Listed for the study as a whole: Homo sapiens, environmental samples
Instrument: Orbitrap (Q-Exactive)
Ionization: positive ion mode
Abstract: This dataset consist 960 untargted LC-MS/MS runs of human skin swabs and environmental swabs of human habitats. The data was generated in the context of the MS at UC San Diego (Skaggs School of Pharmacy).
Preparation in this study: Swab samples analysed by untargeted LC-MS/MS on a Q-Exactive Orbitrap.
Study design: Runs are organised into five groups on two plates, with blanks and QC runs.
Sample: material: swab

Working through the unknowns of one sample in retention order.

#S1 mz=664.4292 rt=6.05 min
83.0861 4
85.1017 17 C6H13+
87.0446 6 C4H7O2+
89.0602 100 C4H9O2+
90.0634 5
97.1016 5 C7H13+
117.0912 10 C6H13O2+
133.0860 56 C6H13O3+
134.0893 4
177.1120 20 C8H17O4+
221.1383 4 C10H21O5+
285.2785 8 C18H37O2+
329.3047 5 C20H41O3+
371.2270 7 C16H35O9+
567.4464 27 C30H63O9+
568.4495 11
584.4730 17
585.4761 7
Annotation?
Tentatively CCCCCCCCCCCCCCOCCOCCOCCOCCOCCOCCOCCOCCOS(=O)(=O)O or a related isomer (C30H62O12S, [M+NH4]+).
Ranked candidates for C30H62O12S [M+NH4]+: CCCCCCCCCCCCCCOCCOCCOCCOCCOCCOCCOCCOCCOS(=O)(=O)O, p=69% | none of these, p=31%

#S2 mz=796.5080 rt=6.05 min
83.0861 4
85.1017 16 C6H13+
87.0446 8 C4H7O2+
89.0602 100 C4H9O2+
97.1016 5 C7H13+
117.0912 10 C6H13O2+
133.0859 57 C6H13O3+
177.1120 20 C8H17O4+
221.1381 4 C10H21O5+
285.2784 7 C18H37O2+
329.3044 5 C20H41O3+
655.4984 7 C34H71O11+
672.5241 5
699.5239 7 C36H75O12+
700.5555 41
701.5593 9
716.5511 12
717.5540 6
Identity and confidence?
Tentatively CCCCCCCCCCCCCCOCCOCCOCCOCCOCCOCCOCCOCCOCCOCCOCCOS(=O)(=O)O or a related isomer (C36H74O15S, [M+NH4]+).
Ranked candidates for C36H74O15S [M+NH4]+: CCCCCCCCCCCCCCOCCOCCOCCOCCOCCOCCOCCOCCOCCOCCOCCOS(=O)(=O)O, p=55% | none of these, p=45%

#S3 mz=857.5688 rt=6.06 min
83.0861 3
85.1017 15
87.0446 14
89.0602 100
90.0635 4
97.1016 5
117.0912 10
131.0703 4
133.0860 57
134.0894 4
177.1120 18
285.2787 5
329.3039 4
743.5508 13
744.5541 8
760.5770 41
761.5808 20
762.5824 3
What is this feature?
Low-mass fragments fit 133.0860 C6H13O3+, 117.0912 C6H13O2+, 89.0602 C4H9O2+, 87.0446 C4H7O2+, 85.1017 C6H13+. Possible markers: 133.0860 (polyethylene glycol unit), 89.0602 (polyethylene glycol unit).
